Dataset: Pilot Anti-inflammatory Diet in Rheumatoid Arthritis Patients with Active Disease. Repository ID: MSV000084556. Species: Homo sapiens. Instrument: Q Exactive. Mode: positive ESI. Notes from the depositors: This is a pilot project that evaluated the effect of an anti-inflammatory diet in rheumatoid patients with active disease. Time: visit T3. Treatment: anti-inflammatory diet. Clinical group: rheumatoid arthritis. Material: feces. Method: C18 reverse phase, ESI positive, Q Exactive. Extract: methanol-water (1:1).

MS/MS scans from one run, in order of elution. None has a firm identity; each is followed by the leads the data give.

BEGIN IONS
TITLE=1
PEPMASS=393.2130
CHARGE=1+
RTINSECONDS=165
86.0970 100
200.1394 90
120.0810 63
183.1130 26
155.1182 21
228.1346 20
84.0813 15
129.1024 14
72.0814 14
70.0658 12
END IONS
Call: [M+H]+ of C19H28N4O5; a weak lead is Asn-Ile-Phe, CCC(C)C(NC(=O)C(N)CC(N)=O)C(=O)NC(Cc1ccccc1)C(=O)O or something close to it. Estimated probability 0.52.
Candidates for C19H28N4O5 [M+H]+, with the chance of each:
0.09 Asn-Ile-Phe, CCC(C)C(NC(=O)C(N)CC(N)=O)C(=O)NC(Cc1ccccc1)C(=O)O
0.08 Asn-Leu-Phe, CC(C)CC(NC(=O)C(N)CC(N)=O)C(=O)NC(Cc1ccccc1)C(=O)O
0.83 none of these
Annotated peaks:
228.1346 C10H18N3O3+
200.1394 C9H18N3O2+
183.1130 C9H15N2O2+
155.1182 C8H15N2O+
129.1024 C6H13N2O+
120.0810 C8H10N+
86.0970 C5H12N+
84.0813 C5H10N+
72.0814 C4H10N+
70.0658 C4H8N+

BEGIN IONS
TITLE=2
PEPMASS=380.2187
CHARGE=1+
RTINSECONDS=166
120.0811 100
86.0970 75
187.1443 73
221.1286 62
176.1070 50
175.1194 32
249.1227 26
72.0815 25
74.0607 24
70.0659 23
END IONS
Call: C19H30N3O5+; most likely C19H29N3O5 as [M+H]+. No structure assigned. Estimated probability 0.95.
Candidates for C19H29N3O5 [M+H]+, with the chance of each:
0.16 Thr-Phe-Ile, CCC(C)C(NC(=O)C(Cc1ccccc1)NC(=O)C(N)C(C)O)C(=O)O
0.05 Thr-Phe-Leu, CC(C)CC(NC(=O)C(Cc1ccccc1)NC(=O)C(N)C(C)O)C(=O)O
0.79 none of these
Annotated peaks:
249.1227 C13H17N2O3+
221.1286 C12H17N2O2+
187.1443 C9H19N2O2+
176.1070 C11H14NO+
120.0811 C8H10N+
86.0970 C5H12N+
74.0607 C3H8NO+
72.0815 C4H10N+
70.0659 C4H8N+

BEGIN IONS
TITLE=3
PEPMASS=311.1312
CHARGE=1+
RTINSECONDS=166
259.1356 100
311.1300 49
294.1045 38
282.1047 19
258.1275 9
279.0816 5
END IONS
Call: [M+H]+ of C19H19ClN2, probably Desloratadine, Clc1ccc2c(c1)CCc1cccnc1C2=C1CCNCC1. Estimated probability 0.79.
Candidates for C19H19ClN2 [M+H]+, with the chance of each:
0.79 Desloratadine, Clc1ccc2c(c1)CCc1cccnc1C2=C1CCNCC1
0.04 Clc1ccc2c(c1)CCc1ccncc1C2=C1CCNCC1
0.17 none of these
Annotated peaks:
311.1300 C19H20ClN2+ (precursor)
294.1045 C19H17ClN+ (NH3 lost)
282.1047 C18H17ClN+ (CH3N lost)
259.1356 C19H17N+•

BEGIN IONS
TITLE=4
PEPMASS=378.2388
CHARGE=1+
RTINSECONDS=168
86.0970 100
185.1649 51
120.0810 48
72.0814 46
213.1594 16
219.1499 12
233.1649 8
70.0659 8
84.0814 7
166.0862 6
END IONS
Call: [M+H]+ of C20H31N3O4; a weak lead is Val-Ile-Phe, CCC(C)C(NC(=O)C(N)C(C)C)C(=O)NC(Cc1ccccc1)C(=O)O or something close to it. Likely class: Polypeptides. Estimated probability 0.52.
Candidates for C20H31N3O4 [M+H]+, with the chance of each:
0.19 Val-Leu-Phe, CC(C)CC(NC(=O)C(N)C(C)C)C(=O)NC(Cc1ccccc1)C(=O)O
0.08 Val-Ile-Phe, CCC(C)C(NC(=O)C(N)C(C)C)C(=O)NC(Cc1ccccc1)C(=O)O
0.73 none of these
Annotated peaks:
233.1649 C14H21N2O+
219.1499 C13H19N2O+
213.1594 C11H21N2O2+
185.1649 C10H21N2O+
166.0862 C9H12NO2+
120.0810 C8H10N+
86.0970 C5H12N+
84.0814 C5H10N+
72.0814 C4H10N+
70.0659 C4H8N+

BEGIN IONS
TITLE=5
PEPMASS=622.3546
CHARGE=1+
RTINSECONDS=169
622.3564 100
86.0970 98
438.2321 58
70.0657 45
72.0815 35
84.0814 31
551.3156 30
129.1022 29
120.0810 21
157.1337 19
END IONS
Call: C27H49N7NaO8+; most likely C27H49N7O8 as [M+Na]+. No structure assigned. Another ion of the same compound would help confirm this. Estimated probability 0.86.
Annotated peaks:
622.3564 C27H49N7NaO8+ (precursor)
551.3156 C24H44N6NaO7+ (C3H5NO lost)
157.1337 C8H17N2O+
129.1022 C6H13N2O+
120.0810 C8H10N+
86.0970 C5H12N+
84.0814 C5H10N+
72.0815 C4H10N+
70.0657 C4H8N+

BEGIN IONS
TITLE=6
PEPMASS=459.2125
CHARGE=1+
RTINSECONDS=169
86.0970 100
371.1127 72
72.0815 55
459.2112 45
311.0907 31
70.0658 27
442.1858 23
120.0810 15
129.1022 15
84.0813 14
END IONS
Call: Tentative formulas, best first: C24H31N2O7+, score 0.87. Assuming C24H31N2O7+: assigned ions: 442.1858 C24H28NO7+, 371.1127 C20H19O7+, 311.0907 C18H15O5+, 129.1022 C6H13N2O+, 120.0810 C8H10N+, 86.0970 C5H12N+, 84.0813 C5H10N+, 72.0815 C4H10N+, 70.0658 C4H8N+. Losses from the precursor: NH3 to 442.1858.

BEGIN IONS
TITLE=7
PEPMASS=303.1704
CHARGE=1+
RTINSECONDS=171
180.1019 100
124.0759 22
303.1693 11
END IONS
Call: Best ion formula, uncertain: C17H23N2O3+. Estimated probability 0.53.
Annotated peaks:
303.1693 C17H23N2O3+ (precursor)
180.1019 C10H14NO2+
124.0759 C7H10NO+

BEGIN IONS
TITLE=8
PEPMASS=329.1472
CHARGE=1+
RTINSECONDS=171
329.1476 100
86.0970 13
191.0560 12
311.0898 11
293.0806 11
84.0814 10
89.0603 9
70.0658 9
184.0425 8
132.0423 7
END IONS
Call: Best ion formula, uncertain: C16H22N2NaO4+. Estimated probability 0.60.
Annotated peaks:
329.1476 C16H22N2NaO4+ (precursor)
191.0560 C8H10NNaO3+•
132.0423 C6H7NNaO+
86.0970 C5H12N+
84.0814 C5H10N+
70.0658 C4H8N+
